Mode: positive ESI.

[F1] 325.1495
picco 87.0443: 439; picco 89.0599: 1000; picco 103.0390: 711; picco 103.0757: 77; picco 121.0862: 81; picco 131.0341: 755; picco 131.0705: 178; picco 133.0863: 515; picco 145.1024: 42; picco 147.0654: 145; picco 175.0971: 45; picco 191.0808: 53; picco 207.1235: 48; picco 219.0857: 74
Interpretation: Best ion formula, uncertain: C13H25O9+. RT 3.7 min.
Peak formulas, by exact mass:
- 219.0857 C9H15O6+
- 207.1235 C9H19O5+
- 175.0971 C8H15O4+
- 147.0654 C6H11O4+
- 131.0705 C6H11O3+
- 131.0341 C5H7O4+
- 121.0862 C5H13O3+
- 103.0757 C5H11O2+
- 103.0390 C4H7O3+
- 89.0599 C4H9O2+
- 87.0443 C4H7O2+

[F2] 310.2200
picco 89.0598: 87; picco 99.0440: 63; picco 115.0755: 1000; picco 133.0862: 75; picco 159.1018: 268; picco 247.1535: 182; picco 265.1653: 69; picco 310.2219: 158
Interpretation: Fragments with one fitting formula: 99.0440 C5H7O2+, 89.0598 C4H9O2+. Formula: undetermined. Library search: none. RT 3.6 min.

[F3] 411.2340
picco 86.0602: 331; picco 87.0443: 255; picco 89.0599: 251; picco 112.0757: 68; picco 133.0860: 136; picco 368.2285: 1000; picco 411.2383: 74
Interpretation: Mass differences fit HNCO to 368.2285. Tentative formulas, best first: C17H35N2O9+ (score 0.77, explains 97%). If C17H35N2O9+: fragments: 368.2285 C16H34NO8+, 112.0757 C6H10NO+, 89.0599 C4H9O2+, 87.0443 C4H7O2+, 86.0602 C4H8NO+. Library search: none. RT 3.3 min.

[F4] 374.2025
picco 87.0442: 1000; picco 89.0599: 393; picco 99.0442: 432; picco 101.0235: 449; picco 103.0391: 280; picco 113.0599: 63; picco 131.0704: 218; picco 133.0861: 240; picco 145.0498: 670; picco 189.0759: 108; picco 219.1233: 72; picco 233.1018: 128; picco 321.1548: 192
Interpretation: Best ion formula, uncertain: C14H32NO10+. RT 3.0 min.
Peak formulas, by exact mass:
- 321.1548 C14H25O8+
- 189.0759 C8H13O5+
- 145.0498 C6H9O4+
- 131.0704 C6H11O3+
- 113.0599 C6H9O2+
- 103.0391 C4H7O3+
- 101.0235 C4H5O3+
- 99.0442 C5H7O2+
- 89.0599 C4H9O2+
- 87.0442 C4H7O2+

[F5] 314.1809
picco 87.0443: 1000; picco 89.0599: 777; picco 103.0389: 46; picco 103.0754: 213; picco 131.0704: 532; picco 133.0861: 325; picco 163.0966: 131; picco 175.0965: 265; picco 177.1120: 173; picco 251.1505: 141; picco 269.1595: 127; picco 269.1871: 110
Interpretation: Best ion formula, uncertain: C12H28NO8+. Another ion of the same compound would help confirm this. RT 3.5 min.
Peak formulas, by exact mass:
- 269.1595 C11H25O7+
- 163.0966 C7H15O4+
- 131.0704 C6H11O3+
- 103.0754 C5H11O2+
- 103.0389 C4H7O3+
- 89.0599 C4H9O2+
- 87.0443 C4H7O2+

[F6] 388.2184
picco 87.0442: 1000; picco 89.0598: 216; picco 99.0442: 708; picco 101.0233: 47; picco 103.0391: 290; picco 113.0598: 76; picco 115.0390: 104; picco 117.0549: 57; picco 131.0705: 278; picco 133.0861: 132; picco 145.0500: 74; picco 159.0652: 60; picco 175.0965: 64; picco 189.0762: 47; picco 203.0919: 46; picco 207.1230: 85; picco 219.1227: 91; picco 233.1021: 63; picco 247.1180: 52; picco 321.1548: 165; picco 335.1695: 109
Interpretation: Best ion formula, uncertain: C15H34NO10+. This spectrum alone may not be enough to confirm it. RT 3.4 min.
Peak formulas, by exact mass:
- 335.1695 C15H27O8+
- 321.1548 C14H25O8+
- 207.1230 C9H19O5+
- 203.0919 C9H15O5+
- 189.0762 C8H13O5+
- 175.0965 C8H15O4+
- 159.0652 C7H11O4+
- 145.0500 C6H9O4+
- 131.0705 C6H11O3+
- 117.0549 C5H9O3+
- 115.0390 C5H7O3+
- 113.0598 C6H9O2+
- 103.0391 C4H7O3+
- 101.0233 C4H5O3+
- 99.0442 C5H7O2+
- 89.0598 C4H9O2+
- 87.0442 C4H7O2+

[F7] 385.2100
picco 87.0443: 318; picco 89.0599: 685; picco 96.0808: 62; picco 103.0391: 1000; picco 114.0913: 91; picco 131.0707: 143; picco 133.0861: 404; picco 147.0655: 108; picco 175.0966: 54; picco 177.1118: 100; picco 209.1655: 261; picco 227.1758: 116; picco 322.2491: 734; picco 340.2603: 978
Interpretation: Fragments with one fitting formula: 147.0655 C6H11O4+, 131.0707 C6H11O3+, 114.0913 C6H12NO+, 103.0391 C4H7O3+, 96.0808 C6H10N+, 89.0599 C4H9O2+, 87.0443 C4H7O2+. Possible markers: 89.0599 (polyethylene glycol unit). Formula: undetermined. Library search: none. RT 3.7 min.

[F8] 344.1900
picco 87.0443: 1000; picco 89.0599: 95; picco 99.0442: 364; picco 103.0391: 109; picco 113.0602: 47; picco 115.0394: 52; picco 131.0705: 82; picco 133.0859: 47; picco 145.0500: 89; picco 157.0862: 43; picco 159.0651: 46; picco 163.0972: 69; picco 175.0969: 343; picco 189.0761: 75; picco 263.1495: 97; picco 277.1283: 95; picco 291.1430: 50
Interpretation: Fragments with one fitting formula: 145.0500 C6H9O4+, 131.0705 C6H11O3+, 115.0394 C5H7O3+, 103.0391 C4H7O3+, 99.0442 C5H7O2+, 89.0599 C4H9O2+, 87.0443 C4H7O2+. Tentative formulas, best first: C17H30NO4S+ (score 0.26, explains 80%). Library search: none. RT 3.1 min.

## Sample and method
Source given for the study: environmental samples
MS platform: Q Exactive
Preparation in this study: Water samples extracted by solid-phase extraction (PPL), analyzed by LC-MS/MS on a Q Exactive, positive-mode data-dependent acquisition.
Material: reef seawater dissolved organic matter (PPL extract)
Setting: coral reef, Moorea
Extract: solid-phase extraction (PPL)
Dataset: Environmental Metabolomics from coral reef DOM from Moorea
